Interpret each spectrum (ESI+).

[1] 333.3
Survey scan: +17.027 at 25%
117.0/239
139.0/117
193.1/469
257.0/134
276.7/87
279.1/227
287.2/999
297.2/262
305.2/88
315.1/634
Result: Ion formula probably C19H41O4+. This spectrum alone may not be enough to confirm it. tR 4293 s. Energy setting: 35.

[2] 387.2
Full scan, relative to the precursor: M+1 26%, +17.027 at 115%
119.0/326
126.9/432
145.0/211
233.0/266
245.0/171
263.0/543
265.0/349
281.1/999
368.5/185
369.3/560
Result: Ion formula probably C22H27O6+. This spectrum alone may not be enough to confirm it. tR 4344 s. Energy setting: 35.

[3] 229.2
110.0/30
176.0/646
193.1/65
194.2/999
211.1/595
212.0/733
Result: Ion formula probably C13H25O3+. This spectrum alone may not be enough to confirm it. The spectrum may be mixed. tR 4228 s. Energy setting: 35.

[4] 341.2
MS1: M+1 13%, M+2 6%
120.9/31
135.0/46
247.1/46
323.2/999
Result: Ion formula probably C23H33O2+. This spectrum alone may not be enough to confirm it. tR 4322 s. Energy setting: 35.

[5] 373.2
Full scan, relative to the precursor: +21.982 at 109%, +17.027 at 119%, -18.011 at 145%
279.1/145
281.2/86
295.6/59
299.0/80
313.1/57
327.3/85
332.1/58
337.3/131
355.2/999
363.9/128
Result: Ion formula probably C23H33O4+. This spectrum alone may not be enough to confirm it. tR 4297 s. Energy setting: 35.

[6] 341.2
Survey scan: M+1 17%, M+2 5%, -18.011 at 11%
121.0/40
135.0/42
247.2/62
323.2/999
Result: Ion formula probably C23H33O2+. This spectrum alone may not be enough to confirm it. tR 4272 s. Energy setting: 35.

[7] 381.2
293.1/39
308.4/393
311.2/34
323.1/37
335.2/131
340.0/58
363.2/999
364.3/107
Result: Ion formula probably C25H33O3+. This spectrum alone may not be enough to confirm it. The spectrum may be mixed. tR 4309 s. Energy setting: 35.

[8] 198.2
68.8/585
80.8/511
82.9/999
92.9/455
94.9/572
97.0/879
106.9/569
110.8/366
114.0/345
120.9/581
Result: Ion formula probably C12H24NO+. This spectrum alone may not be enough to confirm it. tR 4336 s. Energy setting: 35.

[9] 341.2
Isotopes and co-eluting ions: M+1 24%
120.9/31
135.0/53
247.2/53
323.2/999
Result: Ion formula probably C23H33O2+. This spectrum alone may not be enough to confirm it. tR 4301 s. Energy setting: 35.

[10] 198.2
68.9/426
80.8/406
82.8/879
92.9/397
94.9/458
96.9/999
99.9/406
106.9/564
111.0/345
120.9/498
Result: Ion formula probably C12H24NO+. This spectrum alone may not be enough to confirm it. The spectrum may be mixed. tR 4282 s. Energy setting: 35.

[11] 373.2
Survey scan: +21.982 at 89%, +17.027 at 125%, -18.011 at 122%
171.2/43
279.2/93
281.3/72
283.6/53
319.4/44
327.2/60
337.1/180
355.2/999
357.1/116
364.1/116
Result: Ion formula probably C23H33O4+. This spectrum alone may not be enough to confirm it. tR 4273 s. Energy setting: 35.

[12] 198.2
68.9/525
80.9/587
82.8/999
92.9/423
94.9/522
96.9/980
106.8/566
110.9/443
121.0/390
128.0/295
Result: Ion formula probably C12H24NO+. This spectrum alone may not be enough to confirm it. tR 4232 s. Energy setting: 35.

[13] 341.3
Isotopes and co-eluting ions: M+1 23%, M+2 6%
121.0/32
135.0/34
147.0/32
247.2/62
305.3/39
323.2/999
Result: Ion formula probably C23H33O2+. This spectrum alone may not be enough to confirm it. tR 4276 s. Energy setting: 35.

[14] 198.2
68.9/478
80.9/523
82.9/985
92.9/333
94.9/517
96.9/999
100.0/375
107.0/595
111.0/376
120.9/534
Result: Ion formula probably C12H24NO+. This spectrum alone may not be enough to confirm it. tR 4310 s. Energy setting: 35.

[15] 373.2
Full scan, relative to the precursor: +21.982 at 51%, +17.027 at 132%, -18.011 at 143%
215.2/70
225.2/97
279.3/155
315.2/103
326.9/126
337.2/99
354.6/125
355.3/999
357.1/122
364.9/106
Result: Ion formula probably C23H33O4+. This spectrum alone may not be enough to confirm it. tR 4293 s. Energy setting: 35.

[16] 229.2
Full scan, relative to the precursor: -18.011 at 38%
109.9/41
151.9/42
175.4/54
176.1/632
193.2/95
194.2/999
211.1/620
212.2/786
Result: Ion formula probably C13H25O3+. This spectrum alone may not be enough to confirm it. tR 4224 s. Energy setting: 35.

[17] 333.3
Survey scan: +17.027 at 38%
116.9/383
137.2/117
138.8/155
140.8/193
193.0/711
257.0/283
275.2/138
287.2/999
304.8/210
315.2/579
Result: Ion formula probably C19H41O4+. This spectrum alone may not be enough to confirm it. tR 4221 s. Energy setting: 35.

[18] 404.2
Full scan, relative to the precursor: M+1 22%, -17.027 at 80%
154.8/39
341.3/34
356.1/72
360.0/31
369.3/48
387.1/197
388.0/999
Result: Ion formula probably C22H30NO6+. This spectrum alone may not be enough to confirm it. tR 4349 s. Energy setting: 35.

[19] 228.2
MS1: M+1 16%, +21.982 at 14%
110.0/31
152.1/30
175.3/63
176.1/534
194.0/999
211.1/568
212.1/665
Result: Ion formula probably C13H26NO2+. This spectrum alone may not be enough to confirm it. tR 4230 s. Energy setting: 35.

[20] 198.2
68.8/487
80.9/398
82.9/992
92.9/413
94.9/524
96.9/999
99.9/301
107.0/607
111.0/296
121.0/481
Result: Ion formula probably C12H24NO+. This spectrum alone may not be enough to confirm it. tR 4259 s. Energy setting: 35.

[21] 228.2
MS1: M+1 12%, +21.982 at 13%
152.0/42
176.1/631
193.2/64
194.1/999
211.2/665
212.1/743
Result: Ion formula probably C13H26NO2+. This spectrum alone may not be enough to confirm it. tR 4232 s. Energy setting: 35.

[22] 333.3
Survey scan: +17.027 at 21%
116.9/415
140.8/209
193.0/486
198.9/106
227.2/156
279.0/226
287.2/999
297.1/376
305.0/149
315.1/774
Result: Ion formula probably C19H41O4+. This spectrum alone may not be enough to confirm it. tR 4295 s. Energy setting: 35.

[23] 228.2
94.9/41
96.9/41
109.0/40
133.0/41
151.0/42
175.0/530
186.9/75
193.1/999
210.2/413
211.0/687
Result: Ion formula probably C13H26NO2+. This spectrum alone may not be enough to confirm it. tR 4286 s. Energy setting: 35.

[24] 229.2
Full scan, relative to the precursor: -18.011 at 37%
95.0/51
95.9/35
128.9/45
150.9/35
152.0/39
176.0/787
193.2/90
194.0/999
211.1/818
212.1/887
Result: Ion formula probably C13H25O3+. This spectrum alone may not be enough to confirm it. tR 4255 s. Energy setting: 35.

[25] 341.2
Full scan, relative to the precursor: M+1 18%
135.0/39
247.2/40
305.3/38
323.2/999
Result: Ion formula probably C23H33O2+. This spectrum alone may not be enough to confirm it. tR 4299 s. Energy setting: 35.

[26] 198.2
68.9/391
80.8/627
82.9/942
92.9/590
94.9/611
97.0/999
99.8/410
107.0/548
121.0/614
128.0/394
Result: Ion formula probably C12H24NO+. This spectrum alone may not be enough to confirm it. tR 4226 s. Energy setting: 35.

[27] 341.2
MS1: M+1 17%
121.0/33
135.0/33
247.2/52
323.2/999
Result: Ion formula probably C23H33O2+. This spectrum alone may not be enough to confirm it. tR 4225 s. Energy setting: 35.

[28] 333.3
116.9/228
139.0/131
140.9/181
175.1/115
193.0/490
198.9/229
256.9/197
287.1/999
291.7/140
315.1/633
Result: Ion formula probably C19H41O4+. This spectrum alone may not be enough to confirm it. tR 4266 s. Energy setting: 35.

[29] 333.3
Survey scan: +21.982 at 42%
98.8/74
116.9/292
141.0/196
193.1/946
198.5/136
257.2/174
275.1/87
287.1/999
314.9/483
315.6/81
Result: Ion formula probably C19H41O4+. This spectrum alone may not be enough to confirm it. tR 4250 s. Energy setting: 35.

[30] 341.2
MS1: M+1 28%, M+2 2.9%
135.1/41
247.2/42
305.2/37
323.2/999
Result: Ion formula probably C23H33O2+. This spectrum alone may not be enough to confirm it. tR 4349 s. Energy setting: 35.

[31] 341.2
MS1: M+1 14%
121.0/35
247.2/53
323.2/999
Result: Ion formula probably C23H33O2+. This spectrum alone may not be enough to confirm it. tR 4324 s. Energy setting: 35.

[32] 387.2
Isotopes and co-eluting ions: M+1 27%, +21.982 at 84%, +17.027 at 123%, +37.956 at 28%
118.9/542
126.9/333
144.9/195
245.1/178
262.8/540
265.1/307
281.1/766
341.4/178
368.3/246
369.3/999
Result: Ion formula probably C22H27O6+. This spectrum alone may not be enough to confirm it. tR 4342 s. Energy setting: 35.

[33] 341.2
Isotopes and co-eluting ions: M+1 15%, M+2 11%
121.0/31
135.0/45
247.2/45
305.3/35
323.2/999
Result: Ion formula probably C23H33O2+. This spectrum alone may not be enough to confirm it. tR 4249 s. Energy setting: 35.

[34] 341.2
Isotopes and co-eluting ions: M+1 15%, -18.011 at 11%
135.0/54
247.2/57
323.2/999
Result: Ion formula probably C23H33O2+. This spectrum alone may not be enough to confirm it. tR 4247 s. Energy setting: 35.

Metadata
MS platform: LTQ-FT (Thermo Fisher Scientific)
Sample: blank or medium control
Title: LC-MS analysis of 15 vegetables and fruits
